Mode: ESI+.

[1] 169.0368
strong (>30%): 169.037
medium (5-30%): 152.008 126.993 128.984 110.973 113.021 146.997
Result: Ion formula probably C5H5N4O3+. This scan alone may not settle the call. tR 20 s.

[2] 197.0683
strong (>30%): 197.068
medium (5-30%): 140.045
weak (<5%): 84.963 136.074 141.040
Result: Likely formula C7H8N4O3 ([M+H]+, ion C7H9N4O3+). This scan alone may not settle the call. Estimated probability 0.71. tR 96 s.
Chance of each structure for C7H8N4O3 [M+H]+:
  1,7-dimethyluric acid, Cn1c(=O)[nH]c2[nH]c(=O)n(C)c2c1=O, p=0.37
  none of these, p=0.63
Assigned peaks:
  m/z 197.068 precursor
  m/z 141.040 C4H5N4O2+
  m/z 140.045 C5H6N3O2+

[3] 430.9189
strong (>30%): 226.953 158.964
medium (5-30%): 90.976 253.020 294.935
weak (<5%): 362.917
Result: Reads as inorganic or metal-containing ion. Estimated probability 0.80. tR 13 s.

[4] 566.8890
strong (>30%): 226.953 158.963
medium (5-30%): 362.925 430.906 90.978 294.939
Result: Reads as inorganic or metal-containing ion. Estimated probability 0.80. tR 14 s.

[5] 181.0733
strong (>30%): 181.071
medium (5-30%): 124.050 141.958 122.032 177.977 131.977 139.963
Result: Composition C7H9N4O2+; not identified further. This scan alone may not settle the call. tR 107 s.

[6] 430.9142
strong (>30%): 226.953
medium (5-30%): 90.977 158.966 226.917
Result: Reads as inorganic or metal-containing ion. Estimated probability 0.80. tR 14 s.

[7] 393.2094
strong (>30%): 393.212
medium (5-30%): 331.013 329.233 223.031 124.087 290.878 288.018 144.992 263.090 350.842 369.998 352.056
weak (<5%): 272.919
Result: Composition C16H34NaO9+; not identified further. This ion alone may not settle the call. tR 144 s.

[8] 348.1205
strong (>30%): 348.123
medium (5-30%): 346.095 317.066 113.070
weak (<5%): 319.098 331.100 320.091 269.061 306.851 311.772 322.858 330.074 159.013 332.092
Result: Ion formula probably C21H18NO4+. This scan alone may not settle the call. tR 147 s.

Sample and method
Sample origin: Homo sapiens
Acquired on: maXis
Sample: run type: standard
Project: DrugMetabolism
